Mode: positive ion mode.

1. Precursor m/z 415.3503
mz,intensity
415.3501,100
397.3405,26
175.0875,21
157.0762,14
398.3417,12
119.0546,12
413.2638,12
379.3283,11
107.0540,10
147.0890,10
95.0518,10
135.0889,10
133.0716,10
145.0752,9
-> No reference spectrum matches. Formula: undetermined. Precursor loses 2 H2O to 379.3283. Low-mass fragments fit 157.0762 C10H9N2+. It comes off at 406 s.

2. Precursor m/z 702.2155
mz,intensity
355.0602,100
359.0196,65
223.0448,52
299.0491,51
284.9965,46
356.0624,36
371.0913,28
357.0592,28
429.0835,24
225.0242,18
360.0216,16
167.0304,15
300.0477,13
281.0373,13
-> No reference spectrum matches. Formula candidates: C32H36N3O15+ (score 0.12, explains 93%). It comes off at 416 s.

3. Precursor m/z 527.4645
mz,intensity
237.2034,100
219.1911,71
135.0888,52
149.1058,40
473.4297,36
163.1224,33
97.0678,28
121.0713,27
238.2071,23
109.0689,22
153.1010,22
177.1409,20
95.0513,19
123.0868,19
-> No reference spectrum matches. Formula: undetermined. It comes off at 419 s.

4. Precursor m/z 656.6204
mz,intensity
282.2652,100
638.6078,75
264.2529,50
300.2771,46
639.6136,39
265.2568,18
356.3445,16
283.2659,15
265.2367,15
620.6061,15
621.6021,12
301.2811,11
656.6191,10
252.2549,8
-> Ion formula probably C40H82NO5+. Much of the strong signal is not assigned to this ion. It comes off at 429 s.

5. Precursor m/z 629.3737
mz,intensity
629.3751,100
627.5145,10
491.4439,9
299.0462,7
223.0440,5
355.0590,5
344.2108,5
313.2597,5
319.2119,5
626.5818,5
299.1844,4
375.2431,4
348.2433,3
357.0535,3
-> Ion formula probably C38H55NaO4P+. This ion alone may not settle the call. It comes off at 468 s.

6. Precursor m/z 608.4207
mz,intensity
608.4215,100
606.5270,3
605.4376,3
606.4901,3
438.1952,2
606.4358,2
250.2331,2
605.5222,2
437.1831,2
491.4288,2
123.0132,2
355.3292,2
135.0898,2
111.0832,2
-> Ion formula probably C36H60NNaO3P+. This ion alone may not settle the call. It comes off at 475 s.

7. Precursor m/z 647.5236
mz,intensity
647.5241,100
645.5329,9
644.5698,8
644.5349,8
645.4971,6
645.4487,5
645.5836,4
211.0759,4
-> Likely inorganic or metal-containing ion. (p = 0.65). It comes off at 496 s.

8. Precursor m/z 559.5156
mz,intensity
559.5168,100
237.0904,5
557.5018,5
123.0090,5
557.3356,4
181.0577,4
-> Likely inorganic or metal-containing ion. A better scan would help confirm this. (p = 0.78). It comes off at 524 s.

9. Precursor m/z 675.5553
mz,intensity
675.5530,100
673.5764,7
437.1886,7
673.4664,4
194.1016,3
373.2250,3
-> Likely inorganic or metal-containing ion. A better scan would help confirm this. (p = 0.78). It comes off at 531 s.

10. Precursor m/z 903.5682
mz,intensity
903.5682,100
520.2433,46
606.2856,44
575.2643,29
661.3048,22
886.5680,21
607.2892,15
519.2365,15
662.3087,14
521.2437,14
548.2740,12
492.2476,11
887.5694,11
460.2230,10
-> C55H75N4O7+; most likely C55H74N4O7 as [M+H]+. No structure assigned. A better scan would help confirm this. (p = 0.76). It comes off at 531 s.
Peak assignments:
  460.2230 C27H30N3O4+
  520.2433 C29H34N3O6+
  548.2740 C31H38N3O6+
  575.2643 C35H35N4O4+
  606.2856 C38H40NO6+
  661.3048 C41H43NO7+•
  662.3087 C39H42N4O6+•
  903.5682 precursor

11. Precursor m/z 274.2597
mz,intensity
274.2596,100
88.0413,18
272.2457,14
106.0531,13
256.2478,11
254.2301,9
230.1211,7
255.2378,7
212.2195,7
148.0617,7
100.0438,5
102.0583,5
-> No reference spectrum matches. Formula: undetermined. Precursor loses H2O to 256.2478. It comes off at 548 s.

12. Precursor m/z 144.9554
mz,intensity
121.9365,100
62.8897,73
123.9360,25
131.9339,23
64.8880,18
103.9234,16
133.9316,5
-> Likely inorganic or metal-containing ion. (p = 0.80). It comes off at 555 s.

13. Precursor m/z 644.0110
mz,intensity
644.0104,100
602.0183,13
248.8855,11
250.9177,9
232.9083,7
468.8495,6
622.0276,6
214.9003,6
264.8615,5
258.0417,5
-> Likely inorganic or metal-containing ion. (p = 0.65). It comes off at 577 s.

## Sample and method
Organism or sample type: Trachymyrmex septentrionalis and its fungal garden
Acquired on: impact HD
Sample metadata: material: fungus garden; latitude and longitude as deposited: 39.78 N, 74.63 W; extract: dichloromethane:methanol 2:1
Title: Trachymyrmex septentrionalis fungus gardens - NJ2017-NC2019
